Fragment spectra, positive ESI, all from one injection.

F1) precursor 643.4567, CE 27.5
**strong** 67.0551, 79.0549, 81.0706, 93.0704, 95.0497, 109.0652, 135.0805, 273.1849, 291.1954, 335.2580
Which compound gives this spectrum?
Tentative composition C39H63O7+.
Peak assignments: 67.0551 C5H7+; 79.0549 C6H7+; 81.0706 C6H9+; 93.0704 C7H9+; 95.0497 C6H7O+; 109.0652 C7H9O+; 135.0805 C9H11O+; 273.1849 C18H25O2+; 291.1954 C18H27O3+; 335.2580 C21H35O3+

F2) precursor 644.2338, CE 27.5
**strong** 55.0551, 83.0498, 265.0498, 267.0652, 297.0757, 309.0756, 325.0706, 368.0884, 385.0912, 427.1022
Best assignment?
Tentative composition C32H38NO13+.
Peak assignments: 55.0551 C4H7+; 83.0498 C5H7O+; 265.0498 C16H9O4+; 267.0652 C16H11O4+; 297.0757 C17H13O5+; 309.0756 C18H13O5+; 325.0706 C18H13O6+; 385.0912 C20H17O8+; 427.1022 C22H19O9+

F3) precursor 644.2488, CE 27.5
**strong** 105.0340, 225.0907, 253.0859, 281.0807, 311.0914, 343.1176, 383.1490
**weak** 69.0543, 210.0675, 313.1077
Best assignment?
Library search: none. Ranked ion formulas (unconfirmed): C36H38NO10+ 0.59. If right, neutral C36H37NO10, [M+H]+. If C36H38NO10+: assigned ions: 383.1490 C22H23O6+, 343.1176 C19H19O6+, 313.1077 C18H17O5+, 311.0914 C18H15O5+, 281.0807 C17H13O4+, 253.0859 C16H13O3+, 225.0907 C15H13O2+, 105.0340 C7H5O+.

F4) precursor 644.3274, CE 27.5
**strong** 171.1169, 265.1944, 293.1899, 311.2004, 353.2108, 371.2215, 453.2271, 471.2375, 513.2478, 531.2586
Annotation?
Tentative composition C31H50NO13+.
Peak assignments: 171.1169 C13H15+; 293.1899 C21H25O+; 311.2004 C21H27O2+; 353.2108 C23H29O3+; 371.2215 C23H31O4+; 513.2478 C29H37O8+; 531.2586 C29H39O9+

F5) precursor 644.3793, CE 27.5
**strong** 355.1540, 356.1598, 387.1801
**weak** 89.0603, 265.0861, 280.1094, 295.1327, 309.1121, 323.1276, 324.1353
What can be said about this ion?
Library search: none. No confident formula. Small ions: 89.0603 C4H9O2+.

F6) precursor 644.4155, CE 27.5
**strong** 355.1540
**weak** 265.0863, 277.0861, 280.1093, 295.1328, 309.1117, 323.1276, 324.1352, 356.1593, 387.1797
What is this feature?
Tentative composition C37H58NO8+. Likely class: Carboxylic acids and derivatives.
Peak assignments: 265.0863 C17H13O3+; 277.0861 C18H13O3+; 295.1328 C19H19O3+; 309.1117 C19H17O4+; 323.1276 C20H19O4+; 355.1540 C21H23O5+; 387.1797 C22H27O6+

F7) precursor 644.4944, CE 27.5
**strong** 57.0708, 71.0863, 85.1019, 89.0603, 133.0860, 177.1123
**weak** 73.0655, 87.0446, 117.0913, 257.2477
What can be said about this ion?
Tentatively CCCCCCCCCCCCOCCOCCOCCOCCOCCOCCOCCOCCOCCOCCO or a related isomer (C32H66O11, [M+NH4]+). Likely class: Organooxygen compounds.
Candidates for C32H66O11 [M+NH4]+, with the chance of each: CCCCCCCCCCCCOCCOCCOCCOCCOCCOCCOCCOCCOCCOCCO (0.53); other (0.47)
Peak assignments: 57.0708 C4H9+; 71.0863 C5H11+; 73.0655 C4H9O+; 85.1019 C6H13+; 87.0446 C4H7O2+; 89.0603 C4H9O2+; 117.0913 C6H13O2+; 133.0860 C6H13O3+; 177.1123 C8H17O4+; 257.2477 C16H33O2+

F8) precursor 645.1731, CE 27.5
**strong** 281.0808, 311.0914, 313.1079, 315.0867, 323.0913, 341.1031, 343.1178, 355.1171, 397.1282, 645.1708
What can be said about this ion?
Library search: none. Ranked ion formulas (unconfirmed): C36H30NaO10+ 0.12.

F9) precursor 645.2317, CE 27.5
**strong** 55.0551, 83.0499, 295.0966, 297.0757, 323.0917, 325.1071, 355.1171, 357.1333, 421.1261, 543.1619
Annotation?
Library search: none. No confident formula.

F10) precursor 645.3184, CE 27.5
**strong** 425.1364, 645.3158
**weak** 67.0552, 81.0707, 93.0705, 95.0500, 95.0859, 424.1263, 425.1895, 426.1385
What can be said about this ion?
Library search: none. No confident formula. Small ions: 95.0859 C7H11+, 93.0705 C7H9+.

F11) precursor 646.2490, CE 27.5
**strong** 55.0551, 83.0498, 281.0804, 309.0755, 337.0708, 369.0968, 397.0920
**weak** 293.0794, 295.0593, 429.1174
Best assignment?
Tentatively CC=C(C)C(=O)OC1c2cc3c(c4c2C2(CO4)C(=CC(=O)OC)C(OC(=O)C(C)=CC)C(C)(OC2(O)C(=O)OC)C1C)OCO3 or a related isomer (C32H36O13, [M+NH4]+).
Candidates for C32H36O13 [M+NH4]+, with the chance of each: CC=C(C)C(=O)OC1c2cc3c(c4c2C2(CO4)C(=CC(=O)OC)C(OC(=O)C(C)=CC)C(C)(OC2(O)C(=O)OC)C1C)OCO3 (0.26); other (0.74)
Peak assignments: 55.0551 C4H7+; 83.0498 C5H7O+; 281.0804 C17H13O4+; 309.0755 C18H13O5+; 337.0708 C19H13O6+; 369.0968 C20H17O7+; 397.0920 C21H17O8+; 429.1174 C22H21O9+

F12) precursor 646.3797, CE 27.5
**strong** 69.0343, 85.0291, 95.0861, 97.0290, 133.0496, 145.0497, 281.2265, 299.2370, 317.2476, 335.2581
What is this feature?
C32H56NO12+; most likely C32H52O12 as [M+NH4]+. No structure assigned.
Peak assignments: 69.0343 C4H5O+; 85.0291 C4H5O2+; 95.0861 C7H11+; 97.0290 C5H5O2+; 133.0496 C5H9O4+; 145.0497 C6H9O4+; 281.2265 C21H29+; 299.2370 C21H31O+; 317.2476 C21H33O2+; 335.2581 C21H35O3+

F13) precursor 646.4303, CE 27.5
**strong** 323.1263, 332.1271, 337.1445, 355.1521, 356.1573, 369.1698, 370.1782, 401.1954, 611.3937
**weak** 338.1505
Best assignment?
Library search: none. No confident formula. Precursor loses H2O + NH3 to 611.3937.

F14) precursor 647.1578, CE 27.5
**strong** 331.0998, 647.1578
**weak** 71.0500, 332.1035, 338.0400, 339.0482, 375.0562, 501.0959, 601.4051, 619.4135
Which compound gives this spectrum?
Likely isorhamnetin-3-O-rutinoside, COc1cc(-c2oc3cc(O)cc(O)c3c(=O)c2OC2OC(COC3OC(C)C(O)C(O)C3O)C(O)C(O)C2O)ccc1O or a close isomer (C28H32O16, [M+Na]+). Likely class: Flavonoids.
Peak assignments: 71.0500 C4H7O+; 331.0998 C12H20NaO9+; 338.0400 C16H11NaO7+•; 339.0482 C16H12NaO7+; 375.0562 C14H15O12+; 647.1578 C28H32NaO16+ (precursor)

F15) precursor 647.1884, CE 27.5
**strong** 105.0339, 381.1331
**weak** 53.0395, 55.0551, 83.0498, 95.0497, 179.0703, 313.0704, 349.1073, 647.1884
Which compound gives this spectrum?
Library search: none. No confident formula. Small ions: 95.0497 C6H7O+, 83.0498 C5H7O+.

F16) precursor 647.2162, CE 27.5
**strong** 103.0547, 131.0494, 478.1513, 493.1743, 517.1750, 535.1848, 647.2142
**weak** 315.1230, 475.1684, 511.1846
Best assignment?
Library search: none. No confident formula. Small ions: 103.0547 C8H7+.

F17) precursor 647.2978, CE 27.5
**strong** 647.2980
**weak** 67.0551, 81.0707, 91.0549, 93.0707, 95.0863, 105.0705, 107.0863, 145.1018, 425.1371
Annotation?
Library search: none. No confident formula. Small ions: 145.1018 C11H13+, 105.0705 C8H9+.

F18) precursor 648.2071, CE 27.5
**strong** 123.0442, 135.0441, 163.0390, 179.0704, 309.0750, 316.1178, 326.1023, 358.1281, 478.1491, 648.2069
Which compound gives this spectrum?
C34H34NO12+; most likely C34H33NO12 as [M+H]+. No structure assigned.
Peak assignments: 123.0442 C7H7O2+; 135.0441 C8H7O2+; 163.0390 C9H7O3+; 179.0704 C10H11O3+; 316.1178 C17H18NO5+; 326.1023 C18H16NO5+; 358.1281 C19H20NO6+; 478.1491 C26H24NO8+; 648.2069 C34H34NO12+ (precursor)

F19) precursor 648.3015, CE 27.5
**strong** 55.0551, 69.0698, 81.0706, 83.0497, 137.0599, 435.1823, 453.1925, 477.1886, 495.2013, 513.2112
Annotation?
Tentative composition C33H46NO12+.
Peak assignments: 55.0551 C4H7+; 69.0698 C5H9+; 81.0706 C6H9+; 83.0497 C5H7O+; 137.0599 C8H9O2+; 453.1925 C26H29O7+; 513.2112 C28H33O9+

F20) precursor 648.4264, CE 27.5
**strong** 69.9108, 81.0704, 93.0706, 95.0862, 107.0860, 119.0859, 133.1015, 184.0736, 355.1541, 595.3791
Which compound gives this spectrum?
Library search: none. Ranked ion formulas (unconfirmed): C40H58NO6+ 0.62. If C40H58NO6+: fragment formulas: 595.3791 C40H51O4+, 355.1541 C21H23O5+, 133.1015 C10H13+, 119.0859 C9H11+, 107.0860 C8H11+, 95.0862 C7H11+, 93.0706 C7H9+, 81.0704 C6H9+.

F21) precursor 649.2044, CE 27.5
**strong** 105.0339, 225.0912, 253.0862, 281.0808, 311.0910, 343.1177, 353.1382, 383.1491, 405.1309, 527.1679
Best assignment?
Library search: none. Ranked ion formulas (unconfirmed): C36H34NaO10+ 0.35.

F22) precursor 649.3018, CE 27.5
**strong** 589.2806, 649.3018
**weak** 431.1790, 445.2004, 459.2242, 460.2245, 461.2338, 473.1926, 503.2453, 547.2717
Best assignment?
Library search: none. No confident formula. Precursor loses C2H4O2 to 589.2806, C6H10O4 to 503.2453.

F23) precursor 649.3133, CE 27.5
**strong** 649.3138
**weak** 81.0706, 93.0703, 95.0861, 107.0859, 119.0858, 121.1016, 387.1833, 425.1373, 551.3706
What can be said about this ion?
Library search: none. No confident formula. Small ions: 121.1016 C9H13+, 119.0858 C9H11+, 107.0859 C8H11+, 95.0861 C7H11+, 93.0703 C7H9+.

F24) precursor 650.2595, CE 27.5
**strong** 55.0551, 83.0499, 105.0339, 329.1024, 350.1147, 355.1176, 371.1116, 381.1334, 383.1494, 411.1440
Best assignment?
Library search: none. No confident formula.

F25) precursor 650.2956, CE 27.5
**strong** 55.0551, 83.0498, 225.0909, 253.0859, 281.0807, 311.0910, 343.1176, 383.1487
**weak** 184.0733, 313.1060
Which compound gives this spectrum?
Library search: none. Ranked ion formulas (unconfirmed): C36H44NO10+ 0.46.

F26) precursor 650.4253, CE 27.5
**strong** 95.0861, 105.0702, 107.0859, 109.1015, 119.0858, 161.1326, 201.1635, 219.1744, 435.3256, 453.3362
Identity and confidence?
Tentative composition C36H60NO9+. The call may need more than this one scan.
Peak assignments: 95.0861 C7H11+; 105.0702 C8H9+; 107.0859 C8H11+; 109.1015 C8H13+; 119.0858 C9H11+; 161.1326 C12H17+; 201.1635 C15H21+; 219.1744 C15H23O+; 453.3362 C30H45O3+

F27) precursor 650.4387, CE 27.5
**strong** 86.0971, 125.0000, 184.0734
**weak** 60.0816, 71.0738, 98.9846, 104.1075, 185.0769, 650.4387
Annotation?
Likely the lipid PC 25:1;O (C33H65NO9P, [M]+).
Peak assignments: 60.0816 C3H10N+; 86.0971 C5H12N+; 98.9846 H4O4P+; 125.0000 C2H6O4P+; 184.0734 C5H15NO4P+; 650.4387 C33H65NO9P+ (precursor)

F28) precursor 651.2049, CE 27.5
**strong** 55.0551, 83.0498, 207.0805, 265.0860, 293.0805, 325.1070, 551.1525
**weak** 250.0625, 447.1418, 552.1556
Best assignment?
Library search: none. Ranked ion formulas (unconfirmed): C32H36NaO13+ 0.45.

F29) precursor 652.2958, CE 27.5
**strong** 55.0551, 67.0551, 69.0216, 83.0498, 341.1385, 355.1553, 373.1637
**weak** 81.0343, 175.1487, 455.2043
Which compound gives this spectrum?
Tentative composition C32H46NO13+.
Peak assignments: 55.0551 C4H7+; 67.0551 C5H7+; 81.0343 C5H5O+; 83.0498 C5H7O+; 175.1487 C13H19+; 341.1385 C20H21O5+; 355.1553 C21H23O5+

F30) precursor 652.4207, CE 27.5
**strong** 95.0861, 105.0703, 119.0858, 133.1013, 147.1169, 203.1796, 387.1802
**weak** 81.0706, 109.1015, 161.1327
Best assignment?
Tentative composition C39H58NO7+. Likely class: Prenol lipids.
Peak assignments: 81.0706 C6H9+; 95.0861 C7H11+; 105.0703 C8H9+; 109.1015 C8H13+; 119.0858 C9H11+; 133.1013 C10H13+; 147.1169 C11H15+; 161.1327 C12H17+; 203.1796 C15H23+; 387.1802 C22H27O6+

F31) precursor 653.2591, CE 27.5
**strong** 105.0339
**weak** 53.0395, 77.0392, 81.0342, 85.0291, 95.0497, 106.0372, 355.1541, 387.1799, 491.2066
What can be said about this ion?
Tentative composition C35H41O12+.
Candidates for C35H40O12 [M+H]+, with the chance of each: CC(=O)OCC12C(OC(C)=O)CCC(C)(O)C13OC(C)(C)C(C(OC(=O)c1ccccc1)C2OC(=O)c1ccccc1)C3OC(C)=O (0.11); other (0.89)
Peak assignments: 95.0497 C6H7O+; 105.0339 C7H5O+

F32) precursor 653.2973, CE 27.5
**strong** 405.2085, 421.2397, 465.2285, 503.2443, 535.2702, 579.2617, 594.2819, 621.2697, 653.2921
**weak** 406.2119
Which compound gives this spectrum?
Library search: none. No confident formula.

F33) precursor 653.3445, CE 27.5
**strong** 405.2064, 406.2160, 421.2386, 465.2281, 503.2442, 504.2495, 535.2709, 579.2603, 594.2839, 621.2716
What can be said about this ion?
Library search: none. No confident formula.

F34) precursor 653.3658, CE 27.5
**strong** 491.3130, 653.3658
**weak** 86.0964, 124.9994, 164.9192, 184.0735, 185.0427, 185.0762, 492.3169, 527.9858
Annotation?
Tentative composition C36H54NaO9+.
Peak assignments: 185.0427 C6H10NaO5+; 491.3130 C30H44NaO4+; 653.3658 C36H54NaO9+ (precursor)

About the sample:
Source given for the study: Schisandra chinensis
Acquired on: Q Exactive
Project: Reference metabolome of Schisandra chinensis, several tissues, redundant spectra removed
